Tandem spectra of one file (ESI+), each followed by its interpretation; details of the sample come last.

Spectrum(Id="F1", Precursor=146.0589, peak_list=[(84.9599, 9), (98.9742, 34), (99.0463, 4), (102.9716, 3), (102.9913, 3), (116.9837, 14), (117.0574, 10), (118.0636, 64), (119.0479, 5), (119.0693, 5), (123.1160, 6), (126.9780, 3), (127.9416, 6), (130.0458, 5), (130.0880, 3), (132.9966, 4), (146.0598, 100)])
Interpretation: Composition C9H8NO+; not identified further. A better scan would help confirm this. (p = 0.96). Elutes at 169 s.
Annotated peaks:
117.0574 = C8H7N+•
118.0636 = C8H8N+ (loss of CO)
119.0479 = C8H7O+ (loss of HCN)
146.0598 = precursor

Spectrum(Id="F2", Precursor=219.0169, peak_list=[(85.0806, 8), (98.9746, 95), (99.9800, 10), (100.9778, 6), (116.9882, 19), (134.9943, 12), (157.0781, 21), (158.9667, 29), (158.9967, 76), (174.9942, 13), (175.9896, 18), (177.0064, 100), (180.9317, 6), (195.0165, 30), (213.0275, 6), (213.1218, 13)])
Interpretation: Reads as metal adduct ion. (p = 0.79). Elutes at 172 s.

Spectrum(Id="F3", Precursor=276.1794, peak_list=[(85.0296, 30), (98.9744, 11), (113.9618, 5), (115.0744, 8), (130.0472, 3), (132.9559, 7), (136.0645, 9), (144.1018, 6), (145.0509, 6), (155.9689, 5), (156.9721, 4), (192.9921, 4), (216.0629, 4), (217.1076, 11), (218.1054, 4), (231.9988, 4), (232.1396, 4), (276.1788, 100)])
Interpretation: Best ion formula, uncertain: C13H26NO5+. A better scan would help confirm this. Elutes at 176 s.

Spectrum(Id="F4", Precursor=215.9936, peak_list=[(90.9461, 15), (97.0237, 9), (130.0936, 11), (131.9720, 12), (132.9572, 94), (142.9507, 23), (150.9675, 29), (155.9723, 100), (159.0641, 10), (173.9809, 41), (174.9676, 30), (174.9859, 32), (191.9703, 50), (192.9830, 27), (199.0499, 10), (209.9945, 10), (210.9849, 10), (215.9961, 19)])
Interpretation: Reads as inorganic or metal-containing ion. (p = 0.65). Elutes at 176 s.

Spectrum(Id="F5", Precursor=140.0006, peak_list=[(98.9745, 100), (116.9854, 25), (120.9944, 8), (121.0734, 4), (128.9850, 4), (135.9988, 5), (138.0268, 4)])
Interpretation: Reads as inorganic or metal-containing ion. (p = 0.80). Elutes at 176 s.

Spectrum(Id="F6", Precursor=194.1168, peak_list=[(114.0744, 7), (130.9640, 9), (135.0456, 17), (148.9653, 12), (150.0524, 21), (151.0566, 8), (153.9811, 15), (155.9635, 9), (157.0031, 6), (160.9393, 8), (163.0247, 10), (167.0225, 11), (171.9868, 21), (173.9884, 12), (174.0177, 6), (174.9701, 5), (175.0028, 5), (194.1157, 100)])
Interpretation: Best ion formula, uncertain: C11H16NO2+. Much of the strong signal is not assigned to this ion. Elutes at 178 s.

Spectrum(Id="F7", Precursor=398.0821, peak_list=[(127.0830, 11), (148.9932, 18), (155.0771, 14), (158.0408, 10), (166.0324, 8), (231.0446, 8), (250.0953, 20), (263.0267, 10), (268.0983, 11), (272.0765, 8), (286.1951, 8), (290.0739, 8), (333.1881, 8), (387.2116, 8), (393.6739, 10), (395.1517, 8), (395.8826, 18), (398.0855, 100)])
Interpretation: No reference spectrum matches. No confident formula. Elutes at 179 s.

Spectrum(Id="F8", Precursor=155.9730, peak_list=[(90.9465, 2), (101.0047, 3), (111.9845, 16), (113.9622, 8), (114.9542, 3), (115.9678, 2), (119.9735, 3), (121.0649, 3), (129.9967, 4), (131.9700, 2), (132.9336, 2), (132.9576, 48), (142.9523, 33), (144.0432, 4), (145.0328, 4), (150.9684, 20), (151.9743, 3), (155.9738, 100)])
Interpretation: Reads as inorganic or metal-containing ion. (p = 0.80). Elutes at 180 s.

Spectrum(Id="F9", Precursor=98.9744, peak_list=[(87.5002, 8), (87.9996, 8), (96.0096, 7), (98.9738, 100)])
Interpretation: Best ion formula, uncertain: H3O4S+. Possibly formed in the source. Elutes at 180 s.

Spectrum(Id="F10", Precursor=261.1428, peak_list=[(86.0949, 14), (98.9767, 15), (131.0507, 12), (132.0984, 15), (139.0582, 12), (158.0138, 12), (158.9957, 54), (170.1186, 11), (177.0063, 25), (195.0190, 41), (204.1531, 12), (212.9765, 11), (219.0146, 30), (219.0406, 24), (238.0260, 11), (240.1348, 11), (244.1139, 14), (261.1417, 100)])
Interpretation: Composition C11H21N2O5+; not identified further. A better scan would help confirm this. Much of the strong signal is not assigned to this ion. Elutes at 184 s.

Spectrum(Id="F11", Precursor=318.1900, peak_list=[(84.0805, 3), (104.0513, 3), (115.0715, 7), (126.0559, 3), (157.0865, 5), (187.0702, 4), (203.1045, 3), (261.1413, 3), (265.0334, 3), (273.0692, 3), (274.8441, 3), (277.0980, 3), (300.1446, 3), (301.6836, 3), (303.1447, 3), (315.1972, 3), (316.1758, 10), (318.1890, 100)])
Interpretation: Best ion formula, uncertain: C15H28NO6+. The call may need more than this one scan. Elutes at 185 s.

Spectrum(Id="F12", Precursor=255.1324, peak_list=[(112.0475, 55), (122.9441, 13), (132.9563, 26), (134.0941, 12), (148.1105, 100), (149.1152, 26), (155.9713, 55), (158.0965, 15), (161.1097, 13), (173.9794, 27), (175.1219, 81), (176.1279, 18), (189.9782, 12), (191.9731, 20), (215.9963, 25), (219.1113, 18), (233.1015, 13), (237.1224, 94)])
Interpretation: Tentatively pyrraline, NC(CCCCn1c(C=O)ccc1CO)C(=O)O (C12H18N2O4, [M+H]+). Elutes at 185 s.

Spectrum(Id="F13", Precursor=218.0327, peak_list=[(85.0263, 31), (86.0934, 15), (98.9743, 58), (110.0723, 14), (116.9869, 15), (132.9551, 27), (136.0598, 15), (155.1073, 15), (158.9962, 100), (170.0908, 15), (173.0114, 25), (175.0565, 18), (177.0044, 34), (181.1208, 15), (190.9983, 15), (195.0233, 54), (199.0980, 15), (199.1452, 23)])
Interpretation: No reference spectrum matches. No confident formula. Neutral losses: CH3NO to 173.0114. Elutes at 185 s.

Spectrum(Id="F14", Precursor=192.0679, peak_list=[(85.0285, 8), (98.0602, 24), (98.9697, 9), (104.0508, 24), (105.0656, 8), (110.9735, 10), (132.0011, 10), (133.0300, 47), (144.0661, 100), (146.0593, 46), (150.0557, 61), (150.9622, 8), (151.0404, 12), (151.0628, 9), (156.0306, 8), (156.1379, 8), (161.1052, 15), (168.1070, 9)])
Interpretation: Composition C7H14NO3S+; not identified further. A better scan would help confirm this. Elutes at 186 s.

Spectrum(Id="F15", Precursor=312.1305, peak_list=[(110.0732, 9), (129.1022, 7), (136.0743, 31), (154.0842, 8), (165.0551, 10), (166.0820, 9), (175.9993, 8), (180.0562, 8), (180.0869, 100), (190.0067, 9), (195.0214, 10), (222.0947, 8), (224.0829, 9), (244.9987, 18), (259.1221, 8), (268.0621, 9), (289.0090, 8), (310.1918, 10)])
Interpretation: Best ion formula, uncertain: C12H18N5O5+. (p = 0.66). Elutes at 192 s.
Annotated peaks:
129.1022 = C6H13N2O+ (loss of C6H5N3O4)
136.0743 = C8H10NO+ (loss of C4H8N4O4)
166.0820 = C4H12N3O4+ (loss of C8H6N2O)
180.0869 = C7H10N5O+ (loss of C5H8O4)
Structure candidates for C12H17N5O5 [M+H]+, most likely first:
N2,N2-Dimethylguanosine, CN(C)c1nc2c(ncn2C2OC(CO)C(O)C2O)c(=O)[nH]1 32%
OCCNc1ncnc2c1ncn2C1OC(CO)C(O)C1O 3%
something else 65%

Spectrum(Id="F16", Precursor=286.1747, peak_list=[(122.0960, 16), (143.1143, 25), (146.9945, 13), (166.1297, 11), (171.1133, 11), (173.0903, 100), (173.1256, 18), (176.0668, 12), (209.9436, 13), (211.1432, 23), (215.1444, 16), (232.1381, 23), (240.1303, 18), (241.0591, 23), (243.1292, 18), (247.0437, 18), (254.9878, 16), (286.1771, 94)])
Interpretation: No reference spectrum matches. No confident formula. Neutral losses: C2H5NO2 to 211.1432. Small ions: 122.0960 C8H12N+. Elutes at 195 s.

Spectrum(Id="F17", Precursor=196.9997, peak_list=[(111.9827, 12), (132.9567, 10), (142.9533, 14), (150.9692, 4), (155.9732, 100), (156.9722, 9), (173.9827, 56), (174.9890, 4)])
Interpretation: Reads as inorganic or metal-containing ion. (p = 0.80). Elutes at 197 s.

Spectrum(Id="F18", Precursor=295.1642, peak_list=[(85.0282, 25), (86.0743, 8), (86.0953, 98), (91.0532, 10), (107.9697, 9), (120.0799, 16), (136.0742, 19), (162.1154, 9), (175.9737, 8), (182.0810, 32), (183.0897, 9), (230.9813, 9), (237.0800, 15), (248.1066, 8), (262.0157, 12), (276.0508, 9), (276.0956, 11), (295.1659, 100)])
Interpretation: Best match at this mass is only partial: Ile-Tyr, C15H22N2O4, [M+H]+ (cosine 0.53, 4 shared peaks). Formula candidates: C15H23N2O4+ 0.28. Small ions: 120.0799 C8H10N+, 91.0532 C7H7+, 86.0953 C5H12N+, 85.0282 C4H5O2+. Elutes at 198 s.

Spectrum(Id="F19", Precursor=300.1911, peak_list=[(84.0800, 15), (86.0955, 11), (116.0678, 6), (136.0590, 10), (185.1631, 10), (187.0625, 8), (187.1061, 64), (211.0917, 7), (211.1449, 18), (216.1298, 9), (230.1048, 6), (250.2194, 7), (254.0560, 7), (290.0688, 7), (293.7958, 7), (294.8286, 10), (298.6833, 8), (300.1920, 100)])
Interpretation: Likely formula C14H25N3O4 ([M+H]+, ion C14H26N3O4+). A better scan would help confirm this. (p = 0.86). Elutes at 198 s.
Annotated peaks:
84.0800 = C5H10N+
86.0955 = C5H12N+
136.0590 = C4H10NO4+ (loss of C10H16N2)
185.1631 = C10H21N2O+ (loss of C4H5NO3)
187.1061 = C8H15N2O3+ (loss of C6H11NO)
300.1920 = precursor
Structure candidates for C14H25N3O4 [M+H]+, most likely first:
Ile-Pro-Ala, CCC(C)C(N)C(=O)N1CCCC1C(=O)NC(C)C(=O)O 31%
Leu-Pro-Ala, CC(C)CC(N)C(=O)N1CCCC1C(=O)NC(C)C(=O)O 17%
something else 52%

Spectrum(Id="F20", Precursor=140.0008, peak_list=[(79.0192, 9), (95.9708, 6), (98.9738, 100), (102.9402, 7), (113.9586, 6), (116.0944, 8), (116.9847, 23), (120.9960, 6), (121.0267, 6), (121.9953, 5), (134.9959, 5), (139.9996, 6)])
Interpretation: Reads as inorganic or metal-containing ion. (p = 0.80). Elutes at 199 s.

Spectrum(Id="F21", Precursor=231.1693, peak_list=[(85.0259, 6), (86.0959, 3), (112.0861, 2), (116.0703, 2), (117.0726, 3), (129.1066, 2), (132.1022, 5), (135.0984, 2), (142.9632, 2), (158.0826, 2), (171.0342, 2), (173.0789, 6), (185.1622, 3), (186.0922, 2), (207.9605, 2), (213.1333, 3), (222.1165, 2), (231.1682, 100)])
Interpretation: Best ion formula, uncertain: C11H23N2O3+. A better scan would help confirm this. Elutes at 200 s.

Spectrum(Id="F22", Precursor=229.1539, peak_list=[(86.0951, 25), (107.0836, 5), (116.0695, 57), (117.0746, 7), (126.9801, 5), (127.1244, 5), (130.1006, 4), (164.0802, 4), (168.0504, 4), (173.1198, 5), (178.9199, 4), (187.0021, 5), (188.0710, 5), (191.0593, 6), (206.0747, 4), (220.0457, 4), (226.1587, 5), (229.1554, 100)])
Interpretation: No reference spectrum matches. No confident formula. Small ions: 116.0695 C5H10NO2+, 86.0951 C5H12N+. Elutes at 202 s.

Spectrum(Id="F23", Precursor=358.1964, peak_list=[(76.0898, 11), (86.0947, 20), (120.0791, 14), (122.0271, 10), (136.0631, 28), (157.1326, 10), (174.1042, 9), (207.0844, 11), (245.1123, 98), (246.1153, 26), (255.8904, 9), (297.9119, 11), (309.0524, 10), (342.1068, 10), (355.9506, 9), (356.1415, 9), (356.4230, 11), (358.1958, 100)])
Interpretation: Likely formula C16H27N3O6 ([M+H]+, ion C16H28N3O6+). (p = 0.77). Elutes at 202 s.
Annotated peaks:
136.0631 = C7H8N2O+•
157.1326 = C8H17N2O+
207.0844 = C8H15O6+ (loss of C8H13N3)
245.1123 = C10H17N2O5+ (loss of C6H11NO)
358.1958 = precursor
Structure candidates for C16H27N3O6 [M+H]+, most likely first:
Ile-Pro-Glu, CCC(C)C(N)C(=O)N1CCCC1C(=O)NC(CCC(=O)O)C(=O)O 19%
Ile-Glu-Pro, CCC(C)C(N)C(=O)NC(CCC(=O)O)C(=O)N1CCCC1C(=O)O 7%
Leu-Pro-Glu, CC(C)CC(N)C(=O)N1CCCC1C(=O)NC(CCC(=O)O)C(=O)O 6%
something else 68%

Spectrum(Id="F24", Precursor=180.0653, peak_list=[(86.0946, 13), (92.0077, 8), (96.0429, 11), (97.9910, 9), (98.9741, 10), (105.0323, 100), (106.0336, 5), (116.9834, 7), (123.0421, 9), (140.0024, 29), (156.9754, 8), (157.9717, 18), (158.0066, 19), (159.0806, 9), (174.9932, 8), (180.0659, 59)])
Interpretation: Likely formula C9H9NO3 ([M+H]+, ion C9H10NO3+). (p = 0.70). Elutes at 204 s.
Annotated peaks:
96.0429 = C5H6NO+ (loss of C4H4O2)
105.0323 = C7H5O+ (loss of C2H5NO2)
180.0659 = precursor
Structure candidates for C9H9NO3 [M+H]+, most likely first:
Hippuric acid, O=C(O)CNC(=O)c1ccccc1 33%
O=C(O)CNC=C1C=CC=CC1=O 6%
1-methoxy-1-azaspiro[3.5]nona-5,8-diene-2,7-dione, CON1C(=O)CC12C=CC(=O)C=C2 4%
something else 57%

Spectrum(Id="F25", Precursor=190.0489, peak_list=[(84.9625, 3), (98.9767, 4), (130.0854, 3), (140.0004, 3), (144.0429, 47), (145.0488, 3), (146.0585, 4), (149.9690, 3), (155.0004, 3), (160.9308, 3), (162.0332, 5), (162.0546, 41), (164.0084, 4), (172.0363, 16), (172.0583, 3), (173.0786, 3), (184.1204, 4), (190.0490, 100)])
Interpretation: Likely formula C10H7NO3 ([M+H]+, ion C10H8NO3+). Class: Quinolines and derivatives. A better scan would help confirm this. (p = 0.92). Elutes at 206 s.
Annotated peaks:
144.0429 = C9H6NO+ (loss of CH2O2)
146.0585 = C9H8NO+ (loss of CO2)
162.0546 = C9H8NO2+ (loss of CO)
190.0490 = precursor

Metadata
Organism: Mus musculus
Mass spectrometer: maXis
Dataset: CalTech murine model autism study
Tags: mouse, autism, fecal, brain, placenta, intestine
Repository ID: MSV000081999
